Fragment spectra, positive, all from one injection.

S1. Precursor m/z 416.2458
strong (>30%): 89.060 [C4H9O2+] 103.076 [C5H11O2+] 133.086
medium (5-30%): 87.045 [C4H7O2+] 103.040 [C4H7O3+] 111.045 [C6H7O2+] 117.055 [C5H9O3+] 147.104 [C7H15O3+] 155.070 173.081 177.112 [C8H17O4+] 205.107 [C9H17O5+] 217.106 289.037 371.227 [C16H35O9+ loss of CH3NO] 399.221 [C17H35O10+ loss of NH3]
weak (<5%): 90.065 129.056 131.072 134.091 161.083 221.142 283.180 327.206 345.161 372.238 385.251
Interpretation: [M+NH4]+ of C17H34O10; a weak lead is COC(=O)COCCOCCOCCOCCOCCOCCOCCO or something close to it. RT 2.4 min.

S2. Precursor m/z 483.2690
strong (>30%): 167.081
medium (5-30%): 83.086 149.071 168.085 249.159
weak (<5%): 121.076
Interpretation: Fragments with one fitting formula: 83.086 C6H11+. Ranked ion formulas (unconfirmed): C28H39N2O3S+ 0.13. RT 2.4 min.

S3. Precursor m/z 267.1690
strong (>30%): 83.086 [C6H11+] 167.081 [C8H11N2O2+]
medium (5-30%): 121.076 [C7H9N2+] 123.092 [C7H11N2+] 149.071 [C8H9N2O+] 168.085 193.097 [C10H13N2O2+ loss of C4H10O]
weak (<5%): 124.076
Interpretation: Best ion formula, uncertain: C14H23N2O3+. RT 2.4 min.

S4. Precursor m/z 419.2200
strong (>30%): 123.092 [C7H11N2+]
medium (5-30%): 124.095 149.071 [C8H9N2O+] 271.155 [C15H19N4O+] 297.135 [C16H17N4O2+]
weak (<5%): 106.065 [C7H8N+] 108.068
Interpretation: [M+H]+ of C23H26N6O2; a weak lead is Cc1ccc(NC(=O)NC(C)c2ccccn2)cc1NC(=O)NC(C)c1ccccn1 or something close to it. RT 2.5 min.

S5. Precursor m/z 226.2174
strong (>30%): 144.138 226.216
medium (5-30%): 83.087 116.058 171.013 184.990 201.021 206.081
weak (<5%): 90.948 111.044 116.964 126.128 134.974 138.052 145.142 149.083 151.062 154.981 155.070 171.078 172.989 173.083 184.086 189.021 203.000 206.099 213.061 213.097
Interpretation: Ion C14H28NO+, likely [M+H]+ of C14H27NO; structure open. RT 2.5 min.

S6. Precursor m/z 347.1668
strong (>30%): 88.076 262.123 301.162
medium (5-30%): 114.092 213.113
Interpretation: Neutral losses: CH2O2 to 301.162. Fragments with one fitting formula: 88.076 C4H10NO+. RT 2.5 min.

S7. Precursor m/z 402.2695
strong (>30%): 89.060 [C4H9O2+] 103.076 [C5H11O2+ (*CCOCCOC)] 133.086 147.101 [C7H15O3+ (*CCOCCOCCOC)]
medium (5-30%): 104.079 123.092 149.071 177.112 [C8H17O4+] 182.190 [C12H24N+] 193.097 385.243 [C17H37O9+ loss of NH3] 386.247
weak (<5%): 87.045 90.064 134.089 148.105
Interpretation: [M+NH4]+ of C17H36O9, probably COCCOCCOCCOCCOCCOCCOCCOCCO. RT 2.5 min.
Candidates for C17H36O9 [M+NH4]+, with the chance of each: 77% COCCOCCOCCOCCOCCOCCOCCOCCO; 23% something else

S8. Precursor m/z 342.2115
strong (>30%): 89.060 [C4H9O2+] 103.076 [C5H11O2+] 133.086 236.080 297.190 [C13H29O7+ loss of CH3NO]
medium (5-30%): 104.079 123.092 146.041 147.101 [C7H15O3+] 149.071 155.046 177.112 [C8H17O4+] 214.067 298.194 342.212 [C14H32NO8+ (precursor)]
weak (<5%): 124.046 193.097 214.086
Interpretation: Best ion formula, uncertain: C14H32NO8+. This scan alone may not settle the call. RT 2.5 min.
Candidates for C14H28O8 [M+NH4]+, with the chance of each: 21% COCCOCCOCCOCCOCCOCCOC=O; 79% something else

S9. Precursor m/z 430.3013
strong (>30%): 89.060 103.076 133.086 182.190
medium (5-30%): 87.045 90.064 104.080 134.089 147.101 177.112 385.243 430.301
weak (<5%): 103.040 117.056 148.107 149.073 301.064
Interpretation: Fragments with one fitting formula: 89.060 C4H9O2+, 87.045 C4H7O2+. Often a marker: 89.060 (polyethylene glycol unit); isomers are possible. RT 2.5 min.

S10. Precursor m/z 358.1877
strong (>30%): 149.071 [C8H9N2O+] 167.118 [C9H15N2O+]
medium (5-30%): 122.084 123.092 [C7H11N2+] 149.107 [C9H13N2+] 166.097 [C8H12N3O+] 168.121 175.086 [C10H11N2O+] 193.097 [C10H13N2O2+] 315.181 [C17H23N4O2+ loss of HNCO] 358.187 [C18H24N5O3+ (precursor)]
weak (<5%): 103.076 [C5H11O2+] 150.074
Interpretation: Ion C18H24N5O3+, likely [M+H]+ of C18H23N5O3; structure open. RT 2.5 min.

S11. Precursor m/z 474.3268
strong (>30%): 89.060 [C4H9O2+] 103.076 [C5H11O2+] 133.086 147.101 [C7H15O3+] 474.326 [C21H48NO10+ (precursor)]
medium (5-30%): 104.079 177.112 [C8H17O4+] 221.138 [C10H21O5+] 429.269 [C19H41O10+ loss of C2H7N] 430.273
weak (<5%): 87.045 [C4H7O2+] 90.063 117.091 134.089 148.105
Interpretation: Ion C21H48NO10+, likely [M+NH4]+ of C21H44O10; structure open. This scan alone may not settle the call. RT 2.5 min.

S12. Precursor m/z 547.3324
strong (>30%): 89.060 [C4H9O2+ (*CCOCCO)] 133.086
medium (5-30%): 87.045 [C4H7O2+] 90.064 177.112 [C8H17O4+ (*CCOCCOCCOCCO)] 182.190
weak (<5%): 131.071 134.091
Interpretation: [M+H]+ of C24H50O13, probably dodecaethylene glycol, OCCOCCOCCOCCOCCOCCOCCOCCOCCOCCOCCOCCO. Class: Organooxygen compounds. RT 2.6 min.
Candidates for C24H50O13 [M+H]+, with the chance of each: 83% dodecaethylene glycol, OCCOCCOCCOCCOCCOCCOCCOCCOCCOCCOCCOCCO; 17% something else

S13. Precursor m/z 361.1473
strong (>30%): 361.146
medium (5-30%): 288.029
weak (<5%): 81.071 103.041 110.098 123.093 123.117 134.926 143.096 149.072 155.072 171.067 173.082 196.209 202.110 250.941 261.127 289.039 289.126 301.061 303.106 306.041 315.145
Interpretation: Best ion formula, uncertain: C14H26NaO9+. This scan alone may not settle the call. RT 2.6 min.

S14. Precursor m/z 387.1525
strong (>30%): 387.152 [C18H24N2NaO6+ (precursor)]
medium (5-30%): 103.076 [C5H11O2+] 155.070
weak (<5%): 83.050 [C5H7O+] 89.060 [C4H9O2+] 104.079 109.032 111.044 [C6H7O2+] 127.076 [C7H11O2+] 129.056 [C6H9O3+] 133.086 135.047 147.047 147.101 [C7H15O3+] 173.081 179.076 217.107 235.103 341.217 343.163 [C17H24N2NaO4+ loss of CO2] 345.154
Interpretation: Best ion formula, uncertain: C18H24N2NaO6+. Another ion of the same compound would help confirm this. RT 2.6 min.

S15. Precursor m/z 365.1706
strong (>30%): 155.070 175.050 [C9H7N2O2+] 213.102 [C13H13N2O+] 259.107 [C14H15N2O3+] 365.170 [C18H25N2O6+ (precursor)]
medium (5-30%): 83.050 [C5H7O+] 111.044 [C6H7O2+] 127.076 [C7H11O2+] 129.055 [C6H9O3+] 149.071 [C8H9N2O+] 156.074 173.081 193.097 [C10H13N2O2+] 214.105 215.118 [C13H15N2O+] 217.108 231.112 [C13H15N2O2+] 233.128 [C13H17N2O2+] 241.097 260.111 277.154 [C15H21N2O3+ loss of C3H4O3] 303.134 [C16H19N2O4+ loss of C2H6O2] 321.144 [C16H21N2O5+ loss of C2H4O] 347.160 [C18H23N2O5+ loss of H2O]
weak (<5%): 89.060 [C4H9O2+] 167.081 176.053 216.121
Interpretation: Ion C18H25N2O6+, likely [M+H]+ of C18H24N2O6; structure open. RT 2.6 min.

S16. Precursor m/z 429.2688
strong (>30%): 89.060 [C4H9O2+] 103.076 [C5H11O2+] 133.086
medium (5-30%): 87.045 [C4H7O2+] 88.076 99.044 [C5H7O2+] 104.079 117.055 [C5H9O3+] 123.093 147.102 [C7H15O3+] 149.071 177.112 [C8H17O4+] 193.100 196.206 197.212 384.202
weak (<5%): 90.064 107.072 131.072 155.072 232.931 239.153 297.140 429.266 [C19H41O10+ (precursor)]
Interpretation: [M+H]+ of C19H40O10; a weak lead is nonaethylene glycol monomethyl ether, COCCOCCOCCOCCOCCOCCOCCOCCOCCO or something close to it. RT 2.6 min.
Candidates for C19H40O10 [M+H]+, with the chance of each: 34% nonaethylene glycol monomethyl ether, COCCOCCOCCOCCOCCOCCOCCOCCOCCO; 66% something else

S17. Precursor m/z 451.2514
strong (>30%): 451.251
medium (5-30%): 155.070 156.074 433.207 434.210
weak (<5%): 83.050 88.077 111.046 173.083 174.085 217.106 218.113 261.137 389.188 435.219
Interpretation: Best ion formula, uncertain: C19H40NaO10+. Another ion of the same compound would help confirm this. RT 2.6 min.

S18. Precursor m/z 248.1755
strong (>30%): 100.112 [C6H14N+] 123.092 [C7H11N2+] 149.071 [C8H9N2O+ loss of C6H13N] 248.176 [C14H22N3O+ (precursor)]
medium (5-30%): 83.086 [C6H11+] 100.076 [C5H10NO+] 101.117 106.065 [C7H8N+] 111.046 115.076 129.055 155.072 166.100 167.082
weak (<5%): 108.070 124.096 143.072 150.076 161.083 173.083 187.099 193.101 217.110 226.957 231.116
Interpretation: Ion C14H22N3O+, likely [M+H]+ of C14H21N3O; structure open. RT 2.6 min.
Candidates for C14H21N3O [M+H]+, with the chance of each: 11% 1-(3-amino-4-methylphenyl)-3-cyclohexylurea, Cc1ccc(NC(=O)NC2CCCCC2)cc1N; 9% 1-(5-amino-2-methylphenyl)-3-cyclohexylurea, Cc1ccc(N)cc1NC(=O)NC1CCCCC1; 8% 1-(3-amino-2-methylphenyl)-3-cyclohexylurea, Cc1c(N)cccc1NC(=O)NC1CCCCC1; 72% something else

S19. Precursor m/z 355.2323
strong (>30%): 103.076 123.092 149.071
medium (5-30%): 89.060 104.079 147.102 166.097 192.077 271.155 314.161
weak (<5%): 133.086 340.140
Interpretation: Composition C16H35O8+; not identified further. Some main peaks are unassigned, so the spectrum may be mixed. RT 2.6 min.

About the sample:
Sample origin: Homo sapiens
Instrument: Q Exactive
Preparation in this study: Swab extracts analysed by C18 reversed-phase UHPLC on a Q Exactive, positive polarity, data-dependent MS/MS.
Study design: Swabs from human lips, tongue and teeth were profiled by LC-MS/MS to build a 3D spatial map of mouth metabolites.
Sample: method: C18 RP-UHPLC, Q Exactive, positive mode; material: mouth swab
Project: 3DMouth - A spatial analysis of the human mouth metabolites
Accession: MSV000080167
